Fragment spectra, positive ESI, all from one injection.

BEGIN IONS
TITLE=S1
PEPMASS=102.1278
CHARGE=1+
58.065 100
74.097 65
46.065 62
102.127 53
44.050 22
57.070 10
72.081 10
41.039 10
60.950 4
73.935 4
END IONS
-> Likely Triethylamine, CCN(CC)CC (C6H15N, [M+H]+). Class: Organonitrogen compounds. (p = 0.80).
Possible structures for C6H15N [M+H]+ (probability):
Triethylamine, CCN(CC)CC 0.80
not listed 0.20

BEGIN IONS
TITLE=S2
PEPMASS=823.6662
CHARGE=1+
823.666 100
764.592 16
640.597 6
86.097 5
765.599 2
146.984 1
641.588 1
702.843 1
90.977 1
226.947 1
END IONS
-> C46H93N2NaO6P+; most likely C46H93N2O6P as [M+Na]+. No structure assigned. Class: Sphingolipids. (p = 0.86).

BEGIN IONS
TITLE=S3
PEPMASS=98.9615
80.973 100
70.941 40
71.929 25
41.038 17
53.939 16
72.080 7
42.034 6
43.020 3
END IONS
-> Reads as inorganic or metal-containing ion. (p = 0.80).

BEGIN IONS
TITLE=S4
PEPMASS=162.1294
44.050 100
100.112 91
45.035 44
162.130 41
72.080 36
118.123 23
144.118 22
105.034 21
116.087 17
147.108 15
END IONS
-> Mass differences fit H2O to 144.118, C2H6O to 116.087. Fragments with one fitting formula: 100.112 C6H14N+, 72.080 C4H10N+, 44.050 C2H6N+.

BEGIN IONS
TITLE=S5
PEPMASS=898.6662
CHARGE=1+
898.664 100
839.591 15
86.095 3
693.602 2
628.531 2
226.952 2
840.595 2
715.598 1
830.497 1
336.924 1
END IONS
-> Tentative composition C52H94NNaO7P+. Class: Glycerophospholipids. (p = 0.57).

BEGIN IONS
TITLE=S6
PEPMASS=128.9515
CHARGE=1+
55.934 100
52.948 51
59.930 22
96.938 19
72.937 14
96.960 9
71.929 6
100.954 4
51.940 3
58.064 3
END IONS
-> Reads as inorganic or metal-containing ion. (p = 0.80).

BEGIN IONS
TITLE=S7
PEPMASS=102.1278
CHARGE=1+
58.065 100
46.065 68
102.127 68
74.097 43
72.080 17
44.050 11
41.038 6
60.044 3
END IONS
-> Likely Triethylamine, CCN(CC)CC (C6H15N, [M+H]+). Class: Organonitrogen compounds. (p = 0.80).
Possible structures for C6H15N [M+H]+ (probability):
Triethylamine, CCN(CC)CC 0.80
not listed 0.20

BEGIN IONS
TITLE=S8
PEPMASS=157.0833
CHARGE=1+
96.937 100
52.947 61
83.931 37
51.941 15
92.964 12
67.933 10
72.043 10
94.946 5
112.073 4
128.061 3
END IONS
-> Reads as inorganic or metal-containing ion. (p = 0.80).

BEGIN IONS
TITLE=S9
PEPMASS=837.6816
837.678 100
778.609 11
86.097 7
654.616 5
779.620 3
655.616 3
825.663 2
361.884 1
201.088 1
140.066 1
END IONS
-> Probably SM 42:1;O2, C47H95N2O6P, as [M+Na]+. (p = 0.75).

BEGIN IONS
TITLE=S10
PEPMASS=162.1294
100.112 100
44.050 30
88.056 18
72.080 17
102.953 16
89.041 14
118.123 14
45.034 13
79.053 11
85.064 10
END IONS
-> Fragments with one fitting formula: 100.112 C6H14N+, 72.080 C4H10N+, 44.050 C2H6N+.

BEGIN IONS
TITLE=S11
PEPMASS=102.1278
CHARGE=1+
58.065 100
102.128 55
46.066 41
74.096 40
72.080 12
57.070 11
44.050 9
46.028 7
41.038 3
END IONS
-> Peaks explained: 58.065 C3H8N+, 46.066 C2H8N+. Likely Triethylamine, CCN(CC)CC (C6H15N, [M+H]+). Class: Organonitrogen compounds. (p = 0.80).
Possible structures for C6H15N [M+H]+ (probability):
Triethylamine, CCN(CC)CC 0.80
not listed 0.20

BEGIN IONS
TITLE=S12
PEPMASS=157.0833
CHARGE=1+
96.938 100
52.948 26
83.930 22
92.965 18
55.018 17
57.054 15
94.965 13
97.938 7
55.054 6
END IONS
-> Reads as inorganic or metal-containing ion. (p = 0.80).

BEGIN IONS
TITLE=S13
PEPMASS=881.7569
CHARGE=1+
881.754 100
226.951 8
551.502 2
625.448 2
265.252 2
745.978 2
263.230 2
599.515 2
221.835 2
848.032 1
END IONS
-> Tentative composition C57H101O6+.

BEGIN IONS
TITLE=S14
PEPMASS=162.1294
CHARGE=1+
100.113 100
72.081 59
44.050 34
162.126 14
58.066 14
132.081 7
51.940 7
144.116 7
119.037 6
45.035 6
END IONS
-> Fragments with one fitting formula: 132.081 C9H10N+, 58.066 C3H8N+, 44.050 C2H6N+.

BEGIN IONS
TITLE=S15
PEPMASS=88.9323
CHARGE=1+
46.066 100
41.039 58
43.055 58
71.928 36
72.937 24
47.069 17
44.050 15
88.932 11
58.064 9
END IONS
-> Likely iron adduct ion: FeHO2+. (p = 0.97).

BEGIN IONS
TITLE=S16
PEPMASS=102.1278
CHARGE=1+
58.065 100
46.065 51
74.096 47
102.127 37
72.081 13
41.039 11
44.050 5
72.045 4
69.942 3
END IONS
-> Fragment formulas: 58.065 C3H8N+, 46.065 C2H8N+. Likely Triethylamine, CCN(CC)CC (C6H15N, [M+H]+). (p = 0.80).
Possible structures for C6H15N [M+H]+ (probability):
Triethylamine, CCN(CC)CC 0.80
not listed 0.20

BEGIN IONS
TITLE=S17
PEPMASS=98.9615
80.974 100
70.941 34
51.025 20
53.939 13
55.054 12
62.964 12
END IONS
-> Reads as inorganic or metal-containing ion. (p = 0.80).

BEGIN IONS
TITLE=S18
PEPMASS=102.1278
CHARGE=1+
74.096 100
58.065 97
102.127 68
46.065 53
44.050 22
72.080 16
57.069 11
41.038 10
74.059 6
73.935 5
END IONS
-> Likely Triethylamine, CCN(CC)CC (C6H15N, [M+H]+). Class: Organonitrogen compounds. (p = 0.80).
Possible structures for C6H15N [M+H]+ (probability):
Triethylamine, CCN(CC)CC 0.80
not listed 0.20

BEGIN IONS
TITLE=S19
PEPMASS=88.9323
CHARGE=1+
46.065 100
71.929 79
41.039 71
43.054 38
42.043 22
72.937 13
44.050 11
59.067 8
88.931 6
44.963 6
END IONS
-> Likely iron adduct ion: FeHO2+. (p = 0.97).

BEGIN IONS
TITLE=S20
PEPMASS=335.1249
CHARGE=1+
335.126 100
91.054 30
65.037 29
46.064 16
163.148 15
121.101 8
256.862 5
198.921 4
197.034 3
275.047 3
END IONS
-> Fragments with one fitting formula: 163.148 C12H19+, 91.054 C7H7+, 46.064 C2H8N+.

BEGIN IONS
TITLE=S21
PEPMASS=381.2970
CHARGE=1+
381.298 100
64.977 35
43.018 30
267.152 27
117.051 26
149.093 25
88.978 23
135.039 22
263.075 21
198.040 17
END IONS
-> Fragments with one fitting formula: 43.018 C2H3O+.

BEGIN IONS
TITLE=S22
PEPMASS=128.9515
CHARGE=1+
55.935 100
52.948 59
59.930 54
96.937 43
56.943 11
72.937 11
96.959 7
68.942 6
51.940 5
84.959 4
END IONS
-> Reads as inorganic or metal-containing ion. (p = 0.80).

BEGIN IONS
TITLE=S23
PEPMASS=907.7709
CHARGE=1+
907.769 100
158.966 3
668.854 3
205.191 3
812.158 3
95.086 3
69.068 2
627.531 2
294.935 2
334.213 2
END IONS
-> Fragment formulas: 627.531 C36H71N2O6+, 205.191 C10H25N2O2+, 95.086 C7H11+. Tentative composition C54H103N2O8+.

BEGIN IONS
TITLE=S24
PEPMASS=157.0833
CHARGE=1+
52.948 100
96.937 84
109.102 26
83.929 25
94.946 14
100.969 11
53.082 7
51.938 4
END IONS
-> Reads as inorganic or metal-containing ion. (p = 0.80).

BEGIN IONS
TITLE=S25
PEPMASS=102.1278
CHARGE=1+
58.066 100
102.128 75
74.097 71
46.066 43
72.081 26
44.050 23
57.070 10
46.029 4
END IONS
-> Likely Triethylamine, CCN(CC)CC (C6H15N, [M+H]+). Class: Organonitrogen compounds. (p = 0.80).
Possible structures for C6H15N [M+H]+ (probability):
Triethylamine, CCN(CC)CC 0.80
not listed 0.20

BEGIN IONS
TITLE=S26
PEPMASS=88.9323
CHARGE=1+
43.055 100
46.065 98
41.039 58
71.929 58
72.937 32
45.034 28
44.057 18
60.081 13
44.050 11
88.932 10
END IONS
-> Likely iron adduct ion: FeHO2+. (p = 0.97).

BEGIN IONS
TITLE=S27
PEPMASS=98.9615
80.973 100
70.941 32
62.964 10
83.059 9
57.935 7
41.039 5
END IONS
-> Reads as inorganic or metal-containing ion. (p = 0.80).

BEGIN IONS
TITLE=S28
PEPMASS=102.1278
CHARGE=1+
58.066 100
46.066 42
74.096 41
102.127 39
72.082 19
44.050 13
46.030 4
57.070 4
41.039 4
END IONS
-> Main product ions: 74.096 C4H12N+, 58.066 C3H8N+, 46.066 C2H8N+. Likely Triethylamine, CCN(CC)CC (C6H15N, [M+H]+). Class: Organonitrogen compounds. (p = 0.80).
Possible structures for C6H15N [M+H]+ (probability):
Triethylamine, CCN(CC)CC 0.80
not listed 0.20

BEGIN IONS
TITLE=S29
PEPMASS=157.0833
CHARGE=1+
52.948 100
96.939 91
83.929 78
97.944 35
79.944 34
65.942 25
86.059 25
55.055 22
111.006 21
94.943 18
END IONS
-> Reads as inorganic or metal-containing ion. (p = 0.80).

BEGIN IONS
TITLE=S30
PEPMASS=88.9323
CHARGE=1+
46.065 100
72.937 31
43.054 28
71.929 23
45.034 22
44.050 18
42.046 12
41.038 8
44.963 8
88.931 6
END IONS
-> Likely iron adduct ion: FeHO2+. (p = 0.97).

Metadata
Source: Homo sapiens
Acquired on: 6545 Q-TOF LC/MS
Dataset: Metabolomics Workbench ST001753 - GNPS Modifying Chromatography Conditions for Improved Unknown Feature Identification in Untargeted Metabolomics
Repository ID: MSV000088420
